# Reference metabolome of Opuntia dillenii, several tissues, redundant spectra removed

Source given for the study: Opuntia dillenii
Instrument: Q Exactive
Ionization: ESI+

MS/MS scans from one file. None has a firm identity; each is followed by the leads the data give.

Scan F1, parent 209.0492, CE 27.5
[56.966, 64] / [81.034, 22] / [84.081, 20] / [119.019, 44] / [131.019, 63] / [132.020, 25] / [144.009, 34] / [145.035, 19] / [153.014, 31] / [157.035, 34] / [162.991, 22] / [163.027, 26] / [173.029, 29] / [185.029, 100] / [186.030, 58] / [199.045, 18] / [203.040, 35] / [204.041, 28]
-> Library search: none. Formula: undetermined. Losses from the precursor: 2 H2O to 173.029.

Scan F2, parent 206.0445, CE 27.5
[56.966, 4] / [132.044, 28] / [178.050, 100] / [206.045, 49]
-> Likely xanthurenic acid, O=C(O)c1cc(O)c2cccc(O)c2n1 (C10H7NO4, [M+H]+). Class: Quinolines and derivatives. Estimated probability 0.71.
Chance of each structure for C10H7NO4 [M+H]+: xanthurenic acid, O=C(O)c1cc(O)c2cccc(O)c2n1: 0.71; 6-hydroxykynurenic acid, O=C(O)c1cc(=O)c2cc(O)ccc2[nH]1: 0.04; other: 0.25
Fragment ions: 132.044 C8H6NO+ (loss of C2H2O3); 178.050 C9H8NO3+ (loss of CO); 206.045 C10H8NO4+ precursor

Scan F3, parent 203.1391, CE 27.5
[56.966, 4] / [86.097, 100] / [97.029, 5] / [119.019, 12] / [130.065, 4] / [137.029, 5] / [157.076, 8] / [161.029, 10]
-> C9H19N2O3+; most likely C9H18N2O3 as [M+H]+. No structure assigned. Estimated probability 0.80.
Chance of each structure for C9H18N2O3 [M+H]+: Leu-ala, CC(C)CC(N)C(=O)NC(C)C(=O)O: 0.44; Ala-Ile, CCC(C)C(NC(=O)C(C)N)C(=O)O: 0.07; H-ile-ala-oh, CCC(C)C(N)C(=O)NC(C)C(=O)O: 0.05; other: 0.44
Fragment ions: 86.097 C5H12N+; 97.029 C5H5O2+
